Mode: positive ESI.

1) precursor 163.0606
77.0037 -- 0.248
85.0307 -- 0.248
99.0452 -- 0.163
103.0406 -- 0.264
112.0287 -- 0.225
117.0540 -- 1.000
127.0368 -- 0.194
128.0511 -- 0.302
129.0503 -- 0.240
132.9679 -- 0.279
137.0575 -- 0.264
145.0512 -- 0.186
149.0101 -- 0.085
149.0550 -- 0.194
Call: The ion is C6H11O5+. Some main peaks are unassigned, so the spectrum may be mixed. tR 5.6 min.

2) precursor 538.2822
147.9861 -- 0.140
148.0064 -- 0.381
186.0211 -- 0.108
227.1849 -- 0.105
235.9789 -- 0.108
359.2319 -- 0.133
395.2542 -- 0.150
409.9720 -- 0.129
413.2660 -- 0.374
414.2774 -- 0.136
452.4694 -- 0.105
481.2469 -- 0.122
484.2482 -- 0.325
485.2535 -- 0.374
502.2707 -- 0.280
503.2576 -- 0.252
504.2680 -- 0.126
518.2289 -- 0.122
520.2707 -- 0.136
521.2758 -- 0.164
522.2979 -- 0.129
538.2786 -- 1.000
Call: [M+Na]+ of C26H45NO7S; probably Taurocholic acid, CC(CCC(=O)NCCS(=O)(=O)O)C1CCC2C3C(O)CC4CC(O)CCC4(C)C3CC(O)C12C or a near isomer. Likely class: Steroids and steroid derivatives. tR 5.6 min.
Ranked candidates for C26H45NO7S [M+Na]+: Taurocholic acid, CC(CCC(=O)NCCS(=O)(=O)O)C1CCC2C3C(O)CC4CC(O)CCC4(C)C3CC(O)C12C, p=20% | CC(CCC(=O)NCCS(=O)(=O)O)C1CCC2C3(O)CCC4CC(O)CCC4(C)C3CC(O)C12C, p=7% | taurohyocholic acid, CC(CCC(=O)NCCS(=O)(=O)O)C1CCC2C3C(O)C(O)C4CC(O)CCC4(C)C3CCC12C, p=5% | CC(CCC(=O)NCCS(=O)(=O)O)C1CCC2C3CC(O)C4CC(O)CCC4(C)C3CC(O)C12C, p=5% | something else, p=63%
Assigned peaks: 148.0064 = C4H6NO3S+ | 227.1849 = C14H27S+ | 413.2660 = C24H38NaO4+ | 485.2535 = C23H42NaO7S+ (C3H3N lost) | 520.2707 = C26H43NNaO6S+ (H2O lost) | 538.2786 = C26H45NNaO7S+ (precursor)

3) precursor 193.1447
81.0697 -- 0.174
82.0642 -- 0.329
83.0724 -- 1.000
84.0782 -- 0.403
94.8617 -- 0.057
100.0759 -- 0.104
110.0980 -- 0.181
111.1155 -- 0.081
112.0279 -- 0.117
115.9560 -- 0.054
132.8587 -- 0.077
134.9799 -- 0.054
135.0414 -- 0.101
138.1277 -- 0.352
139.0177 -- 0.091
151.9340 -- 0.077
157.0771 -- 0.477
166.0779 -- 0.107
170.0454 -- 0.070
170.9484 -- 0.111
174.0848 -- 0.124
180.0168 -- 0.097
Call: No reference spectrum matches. No formula scored well. By mass alone: 138.1277 C9H16N+, 110.0980 C7H12N+. tR 6.5 min.

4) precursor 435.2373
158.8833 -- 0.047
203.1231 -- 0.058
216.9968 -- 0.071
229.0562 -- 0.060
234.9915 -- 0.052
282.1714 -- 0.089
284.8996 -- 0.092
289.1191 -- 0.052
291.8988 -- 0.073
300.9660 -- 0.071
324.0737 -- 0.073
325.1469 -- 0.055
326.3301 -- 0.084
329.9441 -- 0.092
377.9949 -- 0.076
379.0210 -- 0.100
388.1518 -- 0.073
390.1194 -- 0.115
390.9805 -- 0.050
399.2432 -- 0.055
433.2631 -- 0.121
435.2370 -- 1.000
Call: Tentative composition C22H36NaO7+. This ion alone may not settle the call. tR 6.6 min.

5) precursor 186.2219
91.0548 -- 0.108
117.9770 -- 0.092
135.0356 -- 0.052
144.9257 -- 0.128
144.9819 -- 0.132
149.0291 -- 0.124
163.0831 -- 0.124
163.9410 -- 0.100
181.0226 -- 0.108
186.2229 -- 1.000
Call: Tentative composition C12H28N+. tR 6.7 min.

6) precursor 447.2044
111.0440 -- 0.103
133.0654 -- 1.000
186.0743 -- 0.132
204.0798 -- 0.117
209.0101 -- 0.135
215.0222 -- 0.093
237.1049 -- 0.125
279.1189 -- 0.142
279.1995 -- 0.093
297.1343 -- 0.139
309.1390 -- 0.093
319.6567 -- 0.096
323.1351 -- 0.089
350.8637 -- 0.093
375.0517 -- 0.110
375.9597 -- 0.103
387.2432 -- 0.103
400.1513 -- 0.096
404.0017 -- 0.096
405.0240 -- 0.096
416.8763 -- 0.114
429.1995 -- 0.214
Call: Tentative composition C24H31O8+. A better scan would help confirm this. tR 6.8 min.
Assigned peaks: 111.0440 = C6H7O2+ | 133.0654 = C9H9O+ | 209.0101 = C9H5O6+ | 297.1343 = C15H21O6+

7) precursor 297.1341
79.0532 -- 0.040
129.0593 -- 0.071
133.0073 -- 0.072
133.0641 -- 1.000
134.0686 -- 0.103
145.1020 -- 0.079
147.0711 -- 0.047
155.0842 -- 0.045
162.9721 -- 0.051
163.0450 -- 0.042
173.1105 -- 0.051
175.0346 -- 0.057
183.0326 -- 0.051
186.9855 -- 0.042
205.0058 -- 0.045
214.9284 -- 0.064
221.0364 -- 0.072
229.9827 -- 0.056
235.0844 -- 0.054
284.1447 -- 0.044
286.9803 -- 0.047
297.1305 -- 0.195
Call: Tentative composition C15H21O6+. May be an in-source fragment. tR 7.0 min.
Assigned peaks: 79.0532 = C6H7+ | 133.0641 = C9H9O+ | 145.1020 = C11H13+

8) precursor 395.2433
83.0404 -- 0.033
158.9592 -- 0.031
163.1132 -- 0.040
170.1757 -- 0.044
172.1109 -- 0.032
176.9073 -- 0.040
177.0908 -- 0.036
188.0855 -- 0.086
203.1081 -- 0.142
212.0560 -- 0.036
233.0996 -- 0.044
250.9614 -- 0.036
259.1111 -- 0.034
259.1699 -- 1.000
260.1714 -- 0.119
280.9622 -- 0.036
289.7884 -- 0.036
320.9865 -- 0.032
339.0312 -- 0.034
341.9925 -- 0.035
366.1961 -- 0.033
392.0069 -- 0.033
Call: Tentative composition C22H35O6+. tR 7.1 min.
Assigned peaks: 203.1081 = C13H15O2+ | 259.1699 = C17H23O2+

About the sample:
Species: Mus musculus
Acquired on: Bruker impact HD (Q-TOF)
Material: fetal liver
Time: embryonic day 17.5
Study: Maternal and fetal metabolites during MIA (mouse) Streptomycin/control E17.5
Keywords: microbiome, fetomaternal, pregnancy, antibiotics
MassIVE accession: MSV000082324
